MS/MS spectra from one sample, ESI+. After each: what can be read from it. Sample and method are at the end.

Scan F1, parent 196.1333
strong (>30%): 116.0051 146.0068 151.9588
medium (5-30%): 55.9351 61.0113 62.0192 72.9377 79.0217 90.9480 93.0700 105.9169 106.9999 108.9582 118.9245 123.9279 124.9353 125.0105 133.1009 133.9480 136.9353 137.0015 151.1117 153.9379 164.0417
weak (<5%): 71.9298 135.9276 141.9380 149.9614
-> Fragments with one fitting formula: 133.1009 C10H13+, 93.0700 C7H9+. RT 131 s.

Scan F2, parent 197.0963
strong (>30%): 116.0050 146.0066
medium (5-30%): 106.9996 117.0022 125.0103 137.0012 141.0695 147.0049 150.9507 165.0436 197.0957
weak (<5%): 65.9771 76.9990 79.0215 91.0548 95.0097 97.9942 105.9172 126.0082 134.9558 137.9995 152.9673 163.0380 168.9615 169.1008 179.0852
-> Ion formula probably C14H13O+. The call may need more than this one scan. Some main peaks are unassigned, so the spectrum may be mixed. RT 150 s.

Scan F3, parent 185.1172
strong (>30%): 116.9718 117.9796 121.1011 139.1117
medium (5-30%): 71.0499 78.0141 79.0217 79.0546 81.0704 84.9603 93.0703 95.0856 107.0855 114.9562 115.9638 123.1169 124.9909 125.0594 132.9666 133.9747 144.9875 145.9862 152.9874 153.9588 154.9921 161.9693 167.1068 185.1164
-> Likely formula C10H16O3 ([M+H]+, ion C10H17O3+). Some main peaks are unassigned, so the spectrum may be mixed. RT 137 s.

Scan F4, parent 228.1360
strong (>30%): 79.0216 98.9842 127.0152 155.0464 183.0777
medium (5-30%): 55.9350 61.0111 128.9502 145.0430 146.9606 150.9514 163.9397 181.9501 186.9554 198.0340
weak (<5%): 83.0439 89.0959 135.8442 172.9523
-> Likely formula C8H19O4P ([M+NH4]+, ion C8H23NO4P+). RT 114 s.
Peaks: 183.0777 C6H16O4P+; 155.0464 C4H12O4P+; 127.0152 C2H8O4P+; 98.9842 H4O4P+; 89.0959 C5H13O+

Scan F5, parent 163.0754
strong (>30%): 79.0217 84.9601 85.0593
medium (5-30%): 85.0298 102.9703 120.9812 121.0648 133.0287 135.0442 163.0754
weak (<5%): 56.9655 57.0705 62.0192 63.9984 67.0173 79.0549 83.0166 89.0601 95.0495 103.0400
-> Ion formula probably C10H11O2+. Some main peaks are unassigned, so the spectrum may be mixed. RT 113 s.

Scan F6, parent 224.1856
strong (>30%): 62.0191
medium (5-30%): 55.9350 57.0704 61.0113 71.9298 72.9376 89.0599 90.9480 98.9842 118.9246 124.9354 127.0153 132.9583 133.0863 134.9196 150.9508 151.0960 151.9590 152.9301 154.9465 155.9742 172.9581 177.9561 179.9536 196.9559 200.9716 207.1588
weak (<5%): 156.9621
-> Ion formula probably C10H26NO4+. The call may need more than this one scan. Some main peaks are unassigned, so the spectrum may be mixed. RT 114 s.

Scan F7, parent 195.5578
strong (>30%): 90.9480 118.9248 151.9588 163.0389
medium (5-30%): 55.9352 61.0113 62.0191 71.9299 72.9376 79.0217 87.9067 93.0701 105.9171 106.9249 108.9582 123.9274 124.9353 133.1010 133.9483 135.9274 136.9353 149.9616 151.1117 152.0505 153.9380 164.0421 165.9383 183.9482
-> Likely inorganic or metal-containing ion. RT 131 s.

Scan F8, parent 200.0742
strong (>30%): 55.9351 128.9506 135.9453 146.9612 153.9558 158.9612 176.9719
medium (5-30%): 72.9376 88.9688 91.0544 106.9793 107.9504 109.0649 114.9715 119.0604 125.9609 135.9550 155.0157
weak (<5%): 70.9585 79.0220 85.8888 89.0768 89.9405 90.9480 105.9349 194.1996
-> Ion formula probably C9H14NO2S+. The call may need more than this one scan. Some main peaks are unassigned, so the spectrum may be mixed. RT 147 s.

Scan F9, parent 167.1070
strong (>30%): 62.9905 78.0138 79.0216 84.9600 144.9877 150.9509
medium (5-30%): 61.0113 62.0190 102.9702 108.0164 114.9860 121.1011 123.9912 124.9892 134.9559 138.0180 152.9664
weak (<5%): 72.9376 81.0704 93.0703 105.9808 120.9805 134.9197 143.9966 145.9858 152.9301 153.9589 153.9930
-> Likely formula C10H14O2 ([M+H]+, ion C10H15O2+). Some main peaks are unassigned, so the spectrum may be mixed. RT 137 s.

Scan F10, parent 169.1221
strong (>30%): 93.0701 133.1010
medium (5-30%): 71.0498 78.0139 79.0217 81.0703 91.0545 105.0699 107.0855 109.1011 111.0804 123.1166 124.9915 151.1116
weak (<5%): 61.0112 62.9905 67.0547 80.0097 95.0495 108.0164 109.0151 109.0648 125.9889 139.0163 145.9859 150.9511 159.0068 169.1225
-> Likely formula C10H16O2 ([M+H]+, ion C10H17O2+). RT 129 s.
Peaks: 169.1225 C10H17O2+ precursor; 151.1116 C10H15O+; 133.1010 C10H13+; 123.1166 C9H15+; 111.0804 C7H11O+; 109.1011 C8H13+; 107.0855 C8H11+; 105.0699 C8H9+; 93.0701 C7H9+; 91.0545 C7H7+; 81.0703 C6H9+; 71.0498 C4H7O+

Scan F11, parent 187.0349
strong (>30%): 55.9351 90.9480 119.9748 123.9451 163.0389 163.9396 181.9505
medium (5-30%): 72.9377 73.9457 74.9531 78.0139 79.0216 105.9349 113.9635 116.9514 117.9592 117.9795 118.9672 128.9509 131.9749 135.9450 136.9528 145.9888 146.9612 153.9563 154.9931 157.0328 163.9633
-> Likely inorganic or metal-containing ion. RT 144 s.

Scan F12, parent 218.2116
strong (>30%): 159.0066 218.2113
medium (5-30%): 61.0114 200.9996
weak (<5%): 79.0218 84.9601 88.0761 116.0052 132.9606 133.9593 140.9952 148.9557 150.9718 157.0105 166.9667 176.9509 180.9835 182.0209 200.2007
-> Composition C12H28NO2+; not identified further. Some main peaks are unassigned, so the spectrum may be mixed. RT 116 s.

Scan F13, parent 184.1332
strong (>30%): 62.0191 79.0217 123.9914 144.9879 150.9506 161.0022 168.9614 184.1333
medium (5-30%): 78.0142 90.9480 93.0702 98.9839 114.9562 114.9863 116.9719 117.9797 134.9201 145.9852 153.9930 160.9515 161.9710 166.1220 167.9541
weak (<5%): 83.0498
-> Ion formula probably C10H18NO2+. The call may need more than this one scan. Some main peaks are unassigned, so the spectrum may be mixed. RT 122 s.

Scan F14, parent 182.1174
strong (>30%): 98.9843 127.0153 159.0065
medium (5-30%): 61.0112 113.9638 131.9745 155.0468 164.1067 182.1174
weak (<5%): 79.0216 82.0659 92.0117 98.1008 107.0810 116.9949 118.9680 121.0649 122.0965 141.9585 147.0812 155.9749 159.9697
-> Composition C10H16NO2+; not identified further. Some main peaks are unassigned, so the spectrum may be mixed. RT 115 s.

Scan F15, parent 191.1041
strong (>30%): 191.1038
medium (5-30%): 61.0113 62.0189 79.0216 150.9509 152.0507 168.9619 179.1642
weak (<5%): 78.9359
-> Ion formula probably C10H16NaO2+. RT 128 s.

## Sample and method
Mass spectrometer: LTQ Orbitrap
Run details: method: pos ionization mode, LTQ Orbitrap; run type: standard; material: pure plant-derived natural compound
Study: MSMS-Chooser-[PF017796-01]
